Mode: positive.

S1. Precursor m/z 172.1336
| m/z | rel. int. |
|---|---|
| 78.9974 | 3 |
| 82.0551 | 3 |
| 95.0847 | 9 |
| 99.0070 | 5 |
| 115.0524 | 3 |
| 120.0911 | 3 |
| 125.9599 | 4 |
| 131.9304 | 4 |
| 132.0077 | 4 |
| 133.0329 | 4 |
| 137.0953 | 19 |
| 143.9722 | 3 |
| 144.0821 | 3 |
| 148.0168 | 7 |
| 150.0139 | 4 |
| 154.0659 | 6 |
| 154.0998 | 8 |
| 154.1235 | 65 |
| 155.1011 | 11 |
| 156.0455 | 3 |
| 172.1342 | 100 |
[M+H]+ of C9H17NO2, probably gabapentin, NCC1(CC(=O)O)CCCCC1. This scan alone may not settle the call. Estimated probability 0.82. RT = 132 s.
Ranked candidates for C9H17NO2 [M+H]+: gabapentin, NCC1(CC(=O)O)CCCCC1: 82%; other: 18%
Fragment ions: 172.1342: precursor; 154.1235: C9H16NO+ (loss of H2O); 137.0953: C9H13O+ (loss of H2O + NH3); 95.0847: C7H11+ (loss of C2H7NO2)

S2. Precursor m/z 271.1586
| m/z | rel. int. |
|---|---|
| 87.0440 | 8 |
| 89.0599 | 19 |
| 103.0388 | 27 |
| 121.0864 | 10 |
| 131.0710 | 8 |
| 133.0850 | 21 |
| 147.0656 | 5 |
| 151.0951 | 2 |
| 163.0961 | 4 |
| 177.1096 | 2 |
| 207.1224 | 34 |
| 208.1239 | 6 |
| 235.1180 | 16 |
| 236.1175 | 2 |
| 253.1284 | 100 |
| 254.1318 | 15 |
Low-mass fragments fit 121.0864 C5H13O3+. RT = 133 s

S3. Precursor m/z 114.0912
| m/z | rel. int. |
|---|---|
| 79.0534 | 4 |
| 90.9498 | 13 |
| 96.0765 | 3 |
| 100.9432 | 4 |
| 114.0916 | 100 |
Composition C6H12NO+; not identified further. RT = 121 s

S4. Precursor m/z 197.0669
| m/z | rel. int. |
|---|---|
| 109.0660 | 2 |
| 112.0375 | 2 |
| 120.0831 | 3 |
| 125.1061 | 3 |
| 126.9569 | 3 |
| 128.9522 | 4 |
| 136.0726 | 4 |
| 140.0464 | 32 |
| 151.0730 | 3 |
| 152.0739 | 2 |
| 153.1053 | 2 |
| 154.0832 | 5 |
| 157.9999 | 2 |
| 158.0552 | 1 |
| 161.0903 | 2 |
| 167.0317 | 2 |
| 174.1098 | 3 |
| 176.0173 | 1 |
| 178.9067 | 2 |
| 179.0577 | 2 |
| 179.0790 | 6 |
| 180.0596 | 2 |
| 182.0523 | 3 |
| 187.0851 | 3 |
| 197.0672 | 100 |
Likely formula C7H8N4O3 ([M+H]+, ion C7H9N4O3+). Estimated probability 0.89. RT = 125 s.
Ranked candidates for C7H8N4O3 [M+H]+: 1,7-dimethyluric acid, Cn1c(=O)[nH]c2[nH]c(=O)n(C)c2c1=O: 20%; other: 80%
Fragment ions: 197.0672: precursor; 158.0552: C5H8N3O3+ (loss of C2HN); 140.0464: C5H6N3O2+ (loss of C2H3NO)

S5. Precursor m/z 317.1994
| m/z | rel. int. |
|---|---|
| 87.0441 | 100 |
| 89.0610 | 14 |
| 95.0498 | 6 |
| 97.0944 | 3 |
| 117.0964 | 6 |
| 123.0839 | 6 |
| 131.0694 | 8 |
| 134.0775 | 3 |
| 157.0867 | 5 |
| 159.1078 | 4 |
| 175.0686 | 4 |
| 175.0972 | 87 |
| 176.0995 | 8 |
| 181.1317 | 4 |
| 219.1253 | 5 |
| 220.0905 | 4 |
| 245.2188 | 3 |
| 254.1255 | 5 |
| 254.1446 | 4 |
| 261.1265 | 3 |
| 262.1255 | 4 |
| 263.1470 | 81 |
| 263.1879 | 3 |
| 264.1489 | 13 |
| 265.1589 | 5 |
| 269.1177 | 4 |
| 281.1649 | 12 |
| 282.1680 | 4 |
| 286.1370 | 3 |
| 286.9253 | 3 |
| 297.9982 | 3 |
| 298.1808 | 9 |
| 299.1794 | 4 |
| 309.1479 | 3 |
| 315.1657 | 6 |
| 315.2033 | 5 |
Low-mass fragments fit 95.0498 C6H7O+, 87.0441 C4H7O2+. RT = 136 s

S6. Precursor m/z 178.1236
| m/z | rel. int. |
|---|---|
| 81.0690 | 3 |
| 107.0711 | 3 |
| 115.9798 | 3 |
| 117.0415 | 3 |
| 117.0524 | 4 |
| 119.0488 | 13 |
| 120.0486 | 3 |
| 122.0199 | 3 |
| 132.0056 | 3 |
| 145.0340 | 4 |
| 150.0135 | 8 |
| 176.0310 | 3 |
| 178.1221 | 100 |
Composition C11H16NO+; not identified further. This scan alone may not settle the call. RT = 115 s

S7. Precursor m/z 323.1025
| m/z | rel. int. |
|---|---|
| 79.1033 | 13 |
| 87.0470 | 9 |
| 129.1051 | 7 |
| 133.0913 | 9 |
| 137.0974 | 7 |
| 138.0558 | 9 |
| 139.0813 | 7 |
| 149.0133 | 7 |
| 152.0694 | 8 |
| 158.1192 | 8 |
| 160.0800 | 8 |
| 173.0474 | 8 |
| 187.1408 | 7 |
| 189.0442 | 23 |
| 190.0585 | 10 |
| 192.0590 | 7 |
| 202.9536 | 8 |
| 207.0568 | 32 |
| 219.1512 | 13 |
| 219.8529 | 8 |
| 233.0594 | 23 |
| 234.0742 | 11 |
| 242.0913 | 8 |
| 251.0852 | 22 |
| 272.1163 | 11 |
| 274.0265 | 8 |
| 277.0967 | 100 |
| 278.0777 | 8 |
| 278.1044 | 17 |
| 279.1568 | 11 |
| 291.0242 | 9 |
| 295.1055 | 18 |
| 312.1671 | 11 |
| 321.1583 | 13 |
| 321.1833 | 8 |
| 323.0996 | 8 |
Likely formula C18H14N2O4 ([M+H]+, ion C18H15N2O4+). Estimated probability 0.74. RT = 132 s.
Fragment ions: 323.0996: precursor; 278.1044: C17H14N2O2+•; 277.0967: C17H13N2O2+ (loss of CH2O2); 233.0594: C16H9O2+ (loss of C2H6N2O2); 138.0558: C7H8NO2+

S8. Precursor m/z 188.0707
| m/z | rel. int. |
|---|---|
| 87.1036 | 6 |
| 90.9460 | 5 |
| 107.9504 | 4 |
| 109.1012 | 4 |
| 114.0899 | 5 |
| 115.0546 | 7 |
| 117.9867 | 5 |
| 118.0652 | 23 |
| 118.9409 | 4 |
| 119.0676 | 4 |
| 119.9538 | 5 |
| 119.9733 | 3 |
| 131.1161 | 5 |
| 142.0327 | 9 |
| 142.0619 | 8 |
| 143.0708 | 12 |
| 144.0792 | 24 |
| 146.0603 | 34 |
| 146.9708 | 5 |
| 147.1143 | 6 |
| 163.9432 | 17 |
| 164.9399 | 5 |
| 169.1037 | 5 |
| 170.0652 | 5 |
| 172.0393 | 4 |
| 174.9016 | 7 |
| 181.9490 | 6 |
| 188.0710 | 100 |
Composition C11H10NO2+; not identified further. RT = 119 s

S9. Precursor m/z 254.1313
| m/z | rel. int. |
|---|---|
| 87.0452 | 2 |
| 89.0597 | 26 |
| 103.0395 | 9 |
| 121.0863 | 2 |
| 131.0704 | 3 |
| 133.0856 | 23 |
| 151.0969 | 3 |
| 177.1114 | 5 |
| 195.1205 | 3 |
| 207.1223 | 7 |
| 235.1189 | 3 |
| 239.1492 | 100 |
No confident match or formula. RT = 132 s

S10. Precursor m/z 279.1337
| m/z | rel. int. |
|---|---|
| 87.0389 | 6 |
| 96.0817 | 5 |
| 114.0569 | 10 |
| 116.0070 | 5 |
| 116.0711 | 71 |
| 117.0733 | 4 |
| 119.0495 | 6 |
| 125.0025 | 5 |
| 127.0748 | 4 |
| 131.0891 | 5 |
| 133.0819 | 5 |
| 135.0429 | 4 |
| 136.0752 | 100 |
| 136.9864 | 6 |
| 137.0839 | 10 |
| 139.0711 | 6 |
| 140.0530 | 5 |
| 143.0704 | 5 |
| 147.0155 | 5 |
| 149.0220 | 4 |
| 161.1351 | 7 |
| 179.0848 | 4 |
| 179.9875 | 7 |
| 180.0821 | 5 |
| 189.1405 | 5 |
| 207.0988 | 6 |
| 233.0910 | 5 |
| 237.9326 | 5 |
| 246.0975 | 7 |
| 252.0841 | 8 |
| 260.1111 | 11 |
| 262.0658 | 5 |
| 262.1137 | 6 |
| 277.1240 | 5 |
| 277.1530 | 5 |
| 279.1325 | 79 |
Likely tyrosyl-proline, NC(Cc1ccc(O)cc1)C(=O)N1CCCC1C(=O)O or a close isomer (C14H18N2O4, [M+H]+). Likely class: Carboxylic acids and derivatives. Estimated probability 0.75. RT = 124 s.
Ranked candidates for C14H18N2O4 [M+H]+: tyrosyl-proline, NC(Cc1ccc(O)cc1)C(=O)N1CCCC1C(=O)O: 43%; other: 57%
Fragment ions: 279.1325: precursor; 233.0910: C12H13N2O3+ (loss of C2H6O); 143.0704: C7H11O3+; 139.0711: C3H11N2O4+; 136.0752: C8H10NO+; 127.0748: C7H11O2+; 119.0495: C8H7O+; 116.0711: C5H10NO2+; 96.0817: C6H10N+

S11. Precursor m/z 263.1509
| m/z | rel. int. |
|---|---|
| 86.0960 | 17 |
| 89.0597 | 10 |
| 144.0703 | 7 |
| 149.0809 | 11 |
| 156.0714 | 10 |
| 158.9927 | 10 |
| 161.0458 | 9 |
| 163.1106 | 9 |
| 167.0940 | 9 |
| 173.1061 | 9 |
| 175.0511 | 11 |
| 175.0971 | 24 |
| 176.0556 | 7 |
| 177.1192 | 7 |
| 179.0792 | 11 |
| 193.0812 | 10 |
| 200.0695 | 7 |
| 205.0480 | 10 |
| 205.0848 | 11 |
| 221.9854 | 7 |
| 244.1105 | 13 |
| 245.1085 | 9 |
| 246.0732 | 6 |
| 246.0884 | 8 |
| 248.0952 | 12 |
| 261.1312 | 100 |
Low-mass fragments fit 89.0597 C4H9O2+, 86.0960 C5H12N+. Commonly read as 86.0960 (leucine or isoleucine immonium), though other structures fit. RT = 136 s

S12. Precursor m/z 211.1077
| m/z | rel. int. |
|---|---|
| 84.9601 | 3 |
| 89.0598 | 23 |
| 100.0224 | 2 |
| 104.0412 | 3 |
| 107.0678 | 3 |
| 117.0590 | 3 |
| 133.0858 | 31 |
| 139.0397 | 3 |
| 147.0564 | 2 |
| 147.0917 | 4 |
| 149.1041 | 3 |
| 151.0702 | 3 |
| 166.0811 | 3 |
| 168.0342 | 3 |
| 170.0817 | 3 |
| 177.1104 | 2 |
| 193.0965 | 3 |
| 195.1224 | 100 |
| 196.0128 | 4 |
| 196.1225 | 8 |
Best ion formula, uncertain: C10H15N2O3+. This scan alone may not settle the call. Much of the strong signal is not assigned to this ion. RT = 114 s

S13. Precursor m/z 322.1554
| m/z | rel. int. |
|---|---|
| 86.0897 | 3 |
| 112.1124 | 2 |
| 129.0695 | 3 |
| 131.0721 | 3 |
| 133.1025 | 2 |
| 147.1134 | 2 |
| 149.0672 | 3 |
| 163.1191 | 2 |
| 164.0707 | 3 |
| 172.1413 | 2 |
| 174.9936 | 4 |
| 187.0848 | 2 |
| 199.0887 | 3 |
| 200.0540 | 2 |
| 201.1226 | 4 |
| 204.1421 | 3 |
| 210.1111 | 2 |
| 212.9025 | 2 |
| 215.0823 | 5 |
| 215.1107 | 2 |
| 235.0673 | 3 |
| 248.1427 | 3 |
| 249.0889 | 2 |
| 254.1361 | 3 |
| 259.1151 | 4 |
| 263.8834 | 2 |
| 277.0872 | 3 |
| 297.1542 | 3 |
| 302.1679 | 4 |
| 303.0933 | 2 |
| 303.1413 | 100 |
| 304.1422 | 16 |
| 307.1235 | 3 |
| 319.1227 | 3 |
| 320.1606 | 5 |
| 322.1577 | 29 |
Best ion formula, uncertain: C19H20N3O2+. This scan alone may not settle the call. RT = 138 s

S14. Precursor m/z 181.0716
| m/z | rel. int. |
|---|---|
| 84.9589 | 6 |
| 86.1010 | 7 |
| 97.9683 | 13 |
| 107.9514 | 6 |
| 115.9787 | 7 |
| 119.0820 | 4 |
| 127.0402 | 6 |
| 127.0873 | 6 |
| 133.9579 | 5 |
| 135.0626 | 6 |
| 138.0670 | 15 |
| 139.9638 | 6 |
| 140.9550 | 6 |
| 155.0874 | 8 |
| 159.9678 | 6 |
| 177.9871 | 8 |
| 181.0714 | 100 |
Composition C7H9N4O2+; not identified further. This scan alone may not settle the call. RT = 111 s

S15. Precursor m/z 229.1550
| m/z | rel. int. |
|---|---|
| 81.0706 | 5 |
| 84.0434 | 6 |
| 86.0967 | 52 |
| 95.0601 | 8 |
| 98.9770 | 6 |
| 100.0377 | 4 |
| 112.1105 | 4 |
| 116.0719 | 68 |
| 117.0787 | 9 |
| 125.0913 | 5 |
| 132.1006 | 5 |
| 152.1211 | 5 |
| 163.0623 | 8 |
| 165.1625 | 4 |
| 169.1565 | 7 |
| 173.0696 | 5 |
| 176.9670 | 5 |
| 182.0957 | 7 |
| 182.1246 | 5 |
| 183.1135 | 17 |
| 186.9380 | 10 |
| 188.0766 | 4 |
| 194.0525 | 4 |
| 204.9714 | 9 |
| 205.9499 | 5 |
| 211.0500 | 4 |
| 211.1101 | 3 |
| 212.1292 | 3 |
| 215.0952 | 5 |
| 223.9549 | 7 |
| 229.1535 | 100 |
Likely formula C11H20N2O3 ([M+H]+, ion C11H21N2O3+). RT = 126 s

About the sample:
Organism: Homo sapiens
Acquired on: maXis impact HD
Preparation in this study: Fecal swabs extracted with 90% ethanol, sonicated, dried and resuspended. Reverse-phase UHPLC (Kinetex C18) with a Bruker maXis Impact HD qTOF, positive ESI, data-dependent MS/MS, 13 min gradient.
Material: stool (fecal swab)
Method: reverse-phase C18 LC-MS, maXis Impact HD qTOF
Extract: 90% ethanol-water
Data set: American Gut Phase 1 - Metabolomics
